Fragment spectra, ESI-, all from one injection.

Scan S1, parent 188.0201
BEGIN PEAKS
40.0217 / 25
41.9994 / 50 CNO-
42.0031 / 25
71.0157 / 25
72.0091 / 100 C2H2NO2-
72.0461 / 50 C3H6NO-
82.0306 / 25 C4H4NO-
99.9267 / 25
100.0433 / 25
END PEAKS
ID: Likely formula C6H7NO6 ([M-H]-, ion C6H6NO6-). Estimated probability 0.79. tR 7.2 min.

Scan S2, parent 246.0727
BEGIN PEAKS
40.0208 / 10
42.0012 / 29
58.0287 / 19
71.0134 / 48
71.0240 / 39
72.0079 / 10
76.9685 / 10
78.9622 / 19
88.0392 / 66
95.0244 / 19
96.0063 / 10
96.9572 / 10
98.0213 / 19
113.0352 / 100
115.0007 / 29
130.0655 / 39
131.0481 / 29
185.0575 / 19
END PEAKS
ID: Fragments with one fitting formula: 88.0392 C3H6NO2-, 72.0079 C2H2NO2-, 71.0240 C2H3N2O-, 71.0134 C3H3O2-, 58.0287 C2H4NO-. Formula candidates: C8H12N3O6- (score 0.29, explains 61%). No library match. tR 7.3 min.

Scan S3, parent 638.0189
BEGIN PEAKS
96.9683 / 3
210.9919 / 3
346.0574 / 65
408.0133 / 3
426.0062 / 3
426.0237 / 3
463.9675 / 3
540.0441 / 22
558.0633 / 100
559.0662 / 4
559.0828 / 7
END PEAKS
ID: Ion formula probably C15H22N5O17P2S-. A better scan would help confirm this. tR 7.3 min.

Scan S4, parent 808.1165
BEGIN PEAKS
96.9558 / 1
272.9523 / 1
346.0548 / 1
399.0937 / 1
408.0048 / 8
426.0266 / 4
461.0303 / 1
461.0514 / 1
479.0457 / 1
540.0408 / 17
558.0566 / 21
559.0595 / 2
662.0910 / 1
662.1127 / 1
728.1598 / 1
790.1019 / 1 C23H35N7O16P3S-
805.5806 / 1
808.1191 / 100 precursor
END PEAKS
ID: [M-H]- of C23H38N7O17P3S; probably Acetyl-CoA, CC(=O)SCCNC(=O)CCNC(=O)C(O)C(C)(C)COP(=O)(O)OP(=O)(O)OCC1OC(n2cnc3c(N)ncnc32)C(O)C1OP(=O)(O)O or a near isomer. Estimated probability 0.89. tR 7.3 min.
Ranked candidates for C23H38N7O17P3S [M-H]-: Acetyl-CoA, CC(=O)SCCNC(=O)CCNC(=O)C(O)C(C)(C)COP(=O)(O)OP(=O)(O)OCC1OC(n2cnc3c(N)ncnc32)C(O)C1OP(=O)(O)O: 37% | CC(C)(COP(=O)(O)OP(=O)(O)OCC1OC(n2cnc3c(N)ncnc32)C(O)C1OP(=O)(O)O)C(O)C(=O)NCCC(=O)NCCSCC=O: 16% | CC(=O)SCCNC(=O)CCNC(=O)C(O)C(C)(C)COP(=O)(O)OP(=O)(O)OCC1OC(n2cnc3c(N)ncnc32)C(OP(=O)(O)O)C1O: 5% | something else: 42%

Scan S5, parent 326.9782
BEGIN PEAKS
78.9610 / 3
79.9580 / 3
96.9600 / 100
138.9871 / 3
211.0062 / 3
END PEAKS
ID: Likely inorganic or metal-containing ion. A better scan would help confirm this. Estimated probability 0.78. tR 7.3 min.

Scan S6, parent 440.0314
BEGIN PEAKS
78.9610 / 20
96.9600 / 69
158.9257 / 4
167.0369 / 4
176.9313 / 12
183.1567 / 4
200.9341 / 100 C2H3O7P2-
218.9335 / 4
218.9459 / 4
229.0056 / 4
282.0339 / 20
300.0486 / 12 C8H15NO9P-
324.0466 / 4
342.0567 / 8
343.0944 / 4
361.9961 / 8
362.0122 / 8
422.0047 / 16
END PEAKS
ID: Ion formula probably C10H20NO14P2-. This ion alone may not settle the call. Estimated probability 0.73. tR 7.3 min.

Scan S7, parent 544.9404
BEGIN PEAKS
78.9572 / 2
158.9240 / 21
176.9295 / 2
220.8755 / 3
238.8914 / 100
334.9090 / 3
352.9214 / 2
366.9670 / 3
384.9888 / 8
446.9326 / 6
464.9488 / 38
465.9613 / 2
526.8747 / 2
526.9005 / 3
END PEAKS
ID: Likely inorganic or metal-containing ion. Estimated probability 0.80. tR 7.3 min.

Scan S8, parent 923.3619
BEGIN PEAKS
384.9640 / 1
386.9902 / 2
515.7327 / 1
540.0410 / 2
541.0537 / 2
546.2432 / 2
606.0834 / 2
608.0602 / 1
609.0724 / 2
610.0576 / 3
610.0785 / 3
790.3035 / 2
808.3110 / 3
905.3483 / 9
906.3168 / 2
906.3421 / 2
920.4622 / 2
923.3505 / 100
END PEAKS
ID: Losses from the precursor: NH3 to 906.3421, H2O to 905.3483. No confident formula. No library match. tR 7.3 min.

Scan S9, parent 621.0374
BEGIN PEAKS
78.9609 / 10
96.9697 / 5 H2O4P-
111.0215 / 6 C2H8O3P-
158.9274 / 10
176.9368 / 6
192.9951 / 5
236.9752 / 9
272.9522 / 5
282.0338 / 6
297.0017 / 96
323.0229 / 83
380.0063 / 38
384.9830 / 18
387.9968 / 6
402.9936 / 100
609.0685 / 60
610.0607 / 8
621.0386 / 58 precursor
END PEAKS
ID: Likely formula C17H24N2O19P2 ([M-H]-, ion C17H23N2O19P2-). A better scan would help confirm this. Estimated probability 0.79. tR 7.4 min.
Ranked candidates for C17H24N2O19P2 [M-H]-: CC(=O)OC1C(OP(=O)(O)OP(=O)(O)OCC2OC(n3ccc(=O)[nH]c3=O)C(O)C2O)OC(C(=O)O)C(O)C1O (in silico): 6% | CC(=O)OC1C(C(=O)O)OC(OP(=O)(O)OP(=O)(O)OCC2OC(n3ccc(=O)[nH]c3=O)C(O)C2O)C(O)C1O (in silico): 5% | something else: 89%

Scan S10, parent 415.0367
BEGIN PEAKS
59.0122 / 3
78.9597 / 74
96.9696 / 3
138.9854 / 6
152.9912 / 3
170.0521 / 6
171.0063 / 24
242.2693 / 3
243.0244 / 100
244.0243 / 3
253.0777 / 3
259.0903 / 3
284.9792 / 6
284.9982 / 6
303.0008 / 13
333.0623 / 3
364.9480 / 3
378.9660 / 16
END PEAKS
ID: Formula candidates: C16H16ClN2O7S- (score 0.09, explains 79%). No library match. tR 7.4 min.

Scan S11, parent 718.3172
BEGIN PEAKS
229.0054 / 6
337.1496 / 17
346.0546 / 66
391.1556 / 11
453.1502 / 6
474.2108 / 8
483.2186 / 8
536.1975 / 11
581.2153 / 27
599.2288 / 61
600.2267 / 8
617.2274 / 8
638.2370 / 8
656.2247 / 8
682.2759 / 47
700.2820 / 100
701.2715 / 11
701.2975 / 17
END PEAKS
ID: Formula candidates: C33H53NO14P- (score 0.09, explains 90%). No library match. tR 7.4 min.

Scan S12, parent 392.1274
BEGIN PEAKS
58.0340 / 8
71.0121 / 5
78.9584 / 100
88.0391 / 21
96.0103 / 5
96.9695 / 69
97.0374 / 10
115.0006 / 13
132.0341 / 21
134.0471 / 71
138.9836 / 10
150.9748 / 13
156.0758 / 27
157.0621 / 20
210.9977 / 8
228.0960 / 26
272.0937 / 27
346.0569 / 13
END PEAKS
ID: Fragments with one fitting formula: 96.0103 C4H2NO2-, 88.0391 C3H6NO2-. No confident formula. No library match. tR 7.4 min.

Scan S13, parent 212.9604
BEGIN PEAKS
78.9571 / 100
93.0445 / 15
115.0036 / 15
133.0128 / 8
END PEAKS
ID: Likely inorganic or metal-containing ion. A better scan would help confirm this. Estimated probability 0.78. tR 7.5 min.

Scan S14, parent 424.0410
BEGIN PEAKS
78.9584 / 100 O3P-
105.9997 / 4
128.0333 / 4
132.0341 / 4
143.0499 / 8
155.0803 / 4
157.0621 / 4
165.0648 / 5
181.0668 / 5
196.0245 / 7
209.0551 / 5
225.0525 / 16
253.0462 / 15
254.0821 / 5
271.0609 / 5
272.0867 / 8
388.0102 / 35
406.0227 / 17
END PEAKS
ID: Ion formula probably C11H16N5O9P2-. A better scan would help confirm this. Estimated probability 0.66. tR 7.5 min.
Ranked candidates for C11H17N5O9P2 [M-H]-: CNc1ncnc2c1ncn2C1CC(OP(=O)(O)O)C(COP(=O)(O)O)O1: 27% | Nc1ncnc2c1ncn2C1CC(COP(=O)(O)OP(=O)(O)O)C(O)C1O: 6% | something else: 67%

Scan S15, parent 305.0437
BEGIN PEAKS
40.0208 / 6
41.9985 / 17 CNO-
59.0132 / 16 C2H3O2-
70.0692 / 13
74.0249 / 75 C2H4NO2-
82.0623 / 6
108.0435 / 17
123.0569 / 26 C6H7N2O-
128.0715 / 7 C6H10NO2-
139.0897 / 64
153.0659 / 48 C7H9N2O2-
165.0649 / 100
171.0742 / 14
183.0766 / 19 C8H11N2O3-
197.0568 / 17 C8H9N2O4-
209.0572 / 12 C9H9N2O4-
215.0688 / 8 C8H11N2O5-
241.0481 / 28
END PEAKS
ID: Ion formula probably C10H13N2O7S-. Estimated probability 0.63. tR 7.5 min.

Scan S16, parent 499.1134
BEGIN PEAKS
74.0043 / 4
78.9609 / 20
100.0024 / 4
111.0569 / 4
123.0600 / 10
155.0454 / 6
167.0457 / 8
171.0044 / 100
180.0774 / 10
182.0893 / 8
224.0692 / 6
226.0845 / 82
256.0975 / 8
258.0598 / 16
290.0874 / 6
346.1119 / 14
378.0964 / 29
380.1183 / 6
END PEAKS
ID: Formula candidates: C27H19N2O8- (score 0.10, explains 89%). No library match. tR 7.5 min.

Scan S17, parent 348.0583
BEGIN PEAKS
74.0237 / 4 C2H4NO2-
78.9596 / 100 O3P-
80.9650 / 23
96.9724 / 49
98.9751 / 8
128.0350 / 4 C5H6NO3-
134.0455 / 8 C4H8NO4-
135.0413 / 4 C3H7N2O4-
135.0511 / 4
140.9836 / 4
150.9783 / 8
171.0081 / 29
192.9832 / 4
212.9618 / 8
212.9741 / 4
213.0028 / 8
END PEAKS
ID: Ion formula probably C11H15N3O8P-. Estimated probability 0.72. tR 7.5 min.
Ranked candidates for C11H16N3O8P [M-H]-: C=Cc1cn(C2OC(COP(=O)(O)O)C(O)C2O)c(=O)nc1N (in silico): 9% | O=c1nc2c(cn1C1CC(O)C(COP(=O)(O)O)O1)CCON2: 4% | something else: 87%

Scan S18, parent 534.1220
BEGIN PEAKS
78.9609 / 8
96.9696 / 3
229.0074 / 6
243.0265 / 100 C6H12O8P-
323.0226 / 7 C10H11O12-
END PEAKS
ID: Likely formula C17H30NO16P ([M-H]-, ion C17H29NO16P-). Estimated probability 0.83. tR 7.5 min.
Ranked candidates for C17H30NO16P [M-H]-: COC1OC(COP(=O)(O)OC2(C(=O)O)CC(O)C(NC(C)=O)C(C(O)C(O)CO)O2)C(O)C1O: 48% | CC(=O)NC1C(O)CC(OP(=O)(O)OC2OC(C)C(O)C(O)C2O)(C(=O)O)OC1C(O)C(O)CO (in silico): 4% | something else: 48%

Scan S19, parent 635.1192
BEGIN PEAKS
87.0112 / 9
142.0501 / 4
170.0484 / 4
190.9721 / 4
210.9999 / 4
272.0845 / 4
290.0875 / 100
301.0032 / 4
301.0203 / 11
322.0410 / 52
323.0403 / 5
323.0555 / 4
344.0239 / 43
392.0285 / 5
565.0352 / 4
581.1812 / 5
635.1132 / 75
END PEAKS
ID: Formula candidates: C23H27N2O19- (score 0.10, explains 88%). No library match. tR 7.5 min.

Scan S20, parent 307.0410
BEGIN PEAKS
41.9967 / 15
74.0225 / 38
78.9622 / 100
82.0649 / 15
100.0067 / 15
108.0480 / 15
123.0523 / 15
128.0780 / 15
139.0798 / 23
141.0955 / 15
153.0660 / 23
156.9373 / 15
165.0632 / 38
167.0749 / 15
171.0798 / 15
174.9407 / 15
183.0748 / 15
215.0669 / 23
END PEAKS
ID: Ion formula probably C7H16O11P-. This ion alone may not settle the call. Some main peaks are unassigned, so the spectrum may be mixed. tR 7.5 min.

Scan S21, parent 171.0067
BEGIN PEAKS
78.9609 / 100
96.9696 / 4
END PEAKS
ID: Ion formula probably C3H8O6P-. Possibly formed in the source. Some main peaks are unassigned, so the spectrum may be mixed. tR 7.5 min.

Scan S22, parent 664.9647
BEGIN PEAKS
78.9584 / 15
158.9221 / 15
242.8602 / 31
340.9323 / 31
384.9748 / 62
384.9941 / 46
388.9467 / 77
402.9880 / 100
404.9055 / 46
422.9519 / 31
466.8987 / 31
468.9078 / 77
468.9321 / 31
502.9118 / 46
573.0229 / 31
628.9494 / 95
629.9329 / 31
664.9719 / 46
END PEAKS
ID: Likely inorganic or metal-containing ion. Estimated probability 0.65. tR 7.6 min.

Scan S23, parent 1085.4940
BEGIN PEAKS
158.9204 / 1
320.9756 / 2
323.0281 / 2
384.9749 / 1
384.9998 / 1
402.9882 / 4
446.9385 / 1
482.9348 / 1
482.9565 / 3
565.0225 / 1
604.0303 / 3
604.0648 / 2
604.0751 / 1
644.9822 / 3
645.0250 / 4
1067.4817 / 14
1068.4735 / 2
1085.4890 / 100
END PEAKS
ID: Losses from the precursor: NH3 to 1068.4735, H2O to 1067.4817. No confident formula. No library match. tR 7.6 min.

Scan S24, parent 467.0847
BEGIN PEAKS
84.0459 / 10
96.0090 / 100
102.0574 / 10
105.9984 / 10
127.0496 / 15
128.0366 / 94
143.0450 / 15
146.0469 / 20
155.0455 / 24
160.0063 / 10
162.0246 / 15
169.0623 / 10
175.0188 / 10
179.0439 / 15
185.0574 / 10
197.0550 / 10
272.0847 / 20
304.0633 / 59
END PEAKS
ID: Fragments with one fitting formula: 143.0450 C5H7N2O3-, 102.0574 C4H8NO2-, 96.0090 C4H2NO2-, 84.0459 C4H6NO-. No confident formula. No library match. The spectrum may be mixed. tR 7.6 min.

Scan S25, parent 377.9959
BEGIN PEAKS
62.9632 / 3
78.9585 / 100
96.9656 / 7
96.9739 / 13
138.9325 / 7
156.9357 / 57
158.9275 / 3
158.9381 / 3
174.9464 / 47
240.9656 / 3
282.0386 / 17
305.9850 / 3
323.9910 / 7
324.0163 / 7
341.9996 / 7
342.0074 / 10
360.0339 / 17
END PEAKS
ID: Likely inorganic or metal-containing ion. Estimated probability 0.65. tR 7.6 min.

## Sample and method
Source: Homo sapiens
Mass spectrometer: ABI Sciex 6600 TripleTOF
Preparation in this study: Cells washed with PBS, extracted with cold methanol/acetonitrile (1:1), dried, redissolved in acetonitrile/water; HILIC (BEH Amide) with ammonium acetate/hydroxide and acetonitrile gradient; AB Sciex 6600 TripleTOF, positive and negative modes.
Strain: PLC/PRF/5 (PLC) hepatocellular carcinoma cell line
Genotype: wild type
Material: Cultured cells
Run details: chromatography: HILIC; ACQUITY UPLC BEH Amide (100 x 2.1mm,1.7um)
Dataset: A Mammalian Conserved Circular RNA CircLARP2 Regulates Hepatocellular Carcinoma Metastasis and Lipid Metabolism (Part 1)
